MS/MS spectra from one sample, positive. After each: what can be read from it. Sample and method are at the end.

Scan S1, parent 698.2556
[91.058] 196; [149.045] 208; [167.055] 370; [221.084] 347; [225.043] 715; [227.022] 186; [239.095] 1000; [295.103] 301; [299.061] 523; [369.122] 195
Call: Reads as siloxane background ion. Estimated probability 0.95. It comes off at 7.5 min.

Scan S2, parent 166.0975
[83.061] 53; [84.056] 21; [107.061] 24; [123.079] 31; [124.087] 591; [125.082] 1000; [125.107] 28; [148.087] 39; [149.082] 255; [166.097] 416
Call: Likely formula C8H11N3O ([M+H]+, ion C8H12N3O+). It comes off at 8.0 min.

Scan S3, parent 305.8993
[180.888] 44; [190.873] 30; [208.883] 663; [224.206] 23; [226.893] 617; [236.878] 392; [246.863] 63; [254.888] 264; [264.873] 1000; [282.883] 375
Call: Reads as inorganic or metal-containing ion. Estimated probability 0.80. It comes off at 0.3 min.

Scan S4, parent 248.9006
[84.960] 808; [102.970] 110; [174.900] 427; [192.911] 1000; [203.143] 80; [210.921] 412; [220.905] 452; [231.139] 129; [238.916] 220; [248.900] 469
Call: Reads as inorganic or metal-containing ion. Estimated probability 0.80. It comes off at 0.4 min.

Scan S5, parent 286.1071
[91.038] 44; [251.200] 91; [268.097] 1000 [C16H14NO3+ (loss of H2O)]; [286.108] 639 [C16H16NO4+ precursor]
Call: Likely formula C16H15NO4 ([M+H]+, ion C16H16NO4+). Estimated probability 0.77. It comes off at 5.8 min.
Structure candidates for C16H15NO4 [M+H]+, most likely first: Coumarin 343, O=C(O)c1cc2cc3c4c(c2oc1=O)CCCN4CCC3 (47%) | something else (53%)

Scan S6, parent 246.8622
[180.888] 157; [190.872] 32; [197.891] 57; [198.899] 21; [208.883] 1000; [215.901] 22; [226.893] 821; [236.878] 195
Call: Reads as inorganic or metal-containing ion. Estimated probability 0.80. It comes off at 0.3 min.

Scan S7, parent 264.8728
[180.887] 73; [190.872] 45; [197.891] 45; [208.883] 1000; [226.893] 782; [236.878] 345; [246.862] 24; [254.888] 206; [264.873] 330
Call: Reads as inorganic or metal-containing ion. Estimated probability 0.80. It comes off at 0.3 min.

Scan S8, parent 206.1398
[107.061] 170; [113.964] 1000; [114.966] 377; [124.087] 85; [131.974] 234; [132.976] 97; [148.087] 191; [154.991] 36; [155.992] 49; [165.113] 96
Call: The ion is C10H16N5+. A better scan would help confirm this. Much of the strong signal is not assigned to this ion. It comes off at 8.1 min.

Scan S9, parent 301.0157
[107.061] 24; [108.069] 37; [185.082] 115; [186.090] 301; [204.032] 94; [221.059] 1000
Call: Ranked ion formulas (unconfirmed): C10H10ClN4O3S+, score 0.35. Mass differences fit SO3 to 221.059. It comes off at 2.3 min.

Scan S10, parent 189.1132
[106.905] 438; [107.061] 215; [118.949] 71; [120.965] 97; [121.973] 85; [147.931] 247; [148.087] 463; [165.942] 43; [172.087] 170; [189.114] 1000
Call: The ion is C10H13N4+. A better scan would help confirm this. It comes off at 8.1 min.

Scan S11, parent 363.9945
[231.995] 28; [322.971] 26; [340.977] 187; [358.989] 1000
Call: Reads as inorganic or metal-containing ion. Estimated probability 0.65. It comes off at 3.8 min.

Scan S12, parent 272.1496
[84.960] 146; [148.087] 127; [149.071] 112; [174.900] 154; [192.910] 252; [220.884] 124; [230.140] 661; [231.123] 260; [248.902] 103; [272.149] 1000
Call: Mass differences fit C2H2O to 230.140. Fragments with one fitting formula: 148.087 C8H10N3+. It comes off at 8.1 min.

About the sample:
Instrument: Q Exactive
Preparation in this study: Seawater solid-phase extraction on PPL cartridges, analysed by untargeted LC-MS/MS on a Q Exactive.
Sample metadata: run type: pooled QC; method: after instrument restart
Title: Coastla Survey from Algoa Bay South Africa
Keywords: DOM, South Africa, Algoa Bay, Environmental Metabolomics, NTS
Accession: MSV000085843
